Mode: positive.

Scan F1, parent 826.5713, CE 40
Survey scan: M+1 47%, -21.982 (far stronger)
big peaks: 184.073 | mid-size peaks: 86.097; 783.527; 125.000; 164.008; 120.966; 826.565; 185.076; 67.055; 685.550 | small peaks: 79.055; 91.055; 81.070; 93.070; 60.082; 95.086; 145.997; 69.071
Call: Tentative composition C47H82NNaO7P+. Confidence 0.74. Elutes at 790 s.
Peaks:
60.082 = C3H10N+
67.055 = C5H7+
79.055 = C6H7+
81.070 = C6H9+
86.097 = C5H12N+
91.055 = C7H7+
93.070 = C7H9+
95.086 = C7H11+
164.008 = C2H8NNaO4P+
826.565 = C47H82NNaO7P+ (precursor)

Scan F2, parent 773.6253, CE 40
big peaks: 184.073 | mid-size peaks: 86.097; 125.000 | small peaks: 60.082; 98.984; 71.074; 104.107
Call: Likely the lipid PC O-36:2 (C44H86NO7P, [M+H]+). What was isolated is the M+1 isotope of that ion. Confidence 0.81. The spectrum may be mixed. Elutes at 790 s.

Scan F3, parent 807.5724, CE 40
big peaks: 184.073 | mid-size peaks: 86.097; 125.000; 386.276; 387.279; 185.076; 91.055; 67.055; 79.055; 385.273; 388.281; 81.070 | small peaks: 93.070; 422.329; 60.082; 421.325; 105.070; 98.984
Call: Tentatively the lipid PC 38:6 (C46H80NO8P, [M+H]+). What was isolated is the M+1 isotope of that ion. Confidence 0.69. The spectrum may be mixed. Elutes at 790 s.

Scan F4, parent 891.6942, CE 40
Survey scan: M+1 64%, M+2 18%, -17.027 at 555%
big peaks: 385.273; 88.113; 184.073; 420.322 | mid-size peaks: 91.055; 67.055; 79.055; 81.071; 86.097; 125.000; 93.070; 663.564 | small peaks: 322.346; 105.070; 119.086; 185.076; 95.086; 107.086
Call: Tentative composition C52H96N2O7P+. This ion alone may not settle the call. Confidence 0.81. Elutes at 790 s.
Peaks:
67.055 = C5H7+
79.055 = C6H7+
81.071 = C6H9+
86.097 = C5H12N+
88.113 = C5H14N+
91.055 = C7H7+
93.070 = C7H9+
95.086 = C7H11+
105.070 = C8H9+
107.086 = C8H11+
119.086 = C9H11+
125.000 = C2H6O4P+
184.073 = C5H15NO4P+
322.346 = C22H44N+
663.564 = C40H76N2O3P+

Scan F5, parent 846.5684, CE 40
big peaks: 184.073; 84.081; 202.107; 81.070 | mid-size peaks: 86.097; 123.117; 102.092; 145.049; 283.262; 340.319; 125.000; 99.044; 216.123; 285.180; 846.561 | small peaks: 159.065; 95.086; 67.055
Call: Tentatively the lipid PC 40:8;O (C48H80NO9P, [M+H]+). A better scan would help confirm this. Confidence 0.67. The spectrum may be mixed. Elutes at 791 s.
Peaks:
67.055 = C5H7+
81.070 = C6H9+
84.081 = C5H10N+
86.097 = C5H12N+
95.086 = C7H11+
99.044 = C5H7O2+
102.092 = C5H12NO+
123.117 = C9H15+
125.000 = C2H6O4P+
145.049 = C6H9O4+
159.065 = C7H11O4+
184.073 = C5H15NO4P+
202.107 = C9H16NO4+
216.123 = C10H18NO4+
846.561 = C48H81NO9P+ (precursor)

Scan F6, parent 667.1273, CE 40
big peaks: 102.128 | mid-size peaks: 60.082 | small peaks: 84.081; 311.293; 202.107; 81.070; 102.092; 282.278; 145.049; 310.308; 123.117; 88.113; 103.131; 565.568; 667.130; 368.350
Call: Fragments with one fitting formula: 102.128 C6H16N+, 84.081 C5H10N+, 81.070 C6H9+, 60.082 C3H10N+. The spectrum may be mixed. Elutes at 791 s.

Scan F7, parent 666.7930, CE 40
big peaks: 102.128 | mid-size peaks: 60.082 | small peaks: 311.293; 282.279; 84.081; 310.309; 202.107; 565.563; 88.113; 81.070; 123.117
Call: Fragments with one fitting formula: 102.128 C6H16N+, 60.082 C3H10N+. The spectrum may be mixed. Elutes at 791 s.

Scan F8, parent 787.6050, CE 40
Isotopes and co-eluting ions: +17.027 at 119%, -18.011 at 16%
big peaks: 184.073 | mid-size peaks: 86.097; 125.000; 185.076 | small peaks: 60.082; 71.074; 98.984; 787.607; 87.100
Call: Tentative composition C44H85NO8P+. What was isolated is the M+1 isotope of that ion. Confidence 0.82. Elutes at 791 s.

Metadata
Organism: Mus musculus
Mass spectrometer: Thermo Q Exactive Plus Orbitrap
Method: positive ion mode, reversed phase C18
Genotype: Fgf21 floxed control (wild type)
Treatment: sham surgery (control)
Material: heart
Time: 2 weeks post-surgery
Study: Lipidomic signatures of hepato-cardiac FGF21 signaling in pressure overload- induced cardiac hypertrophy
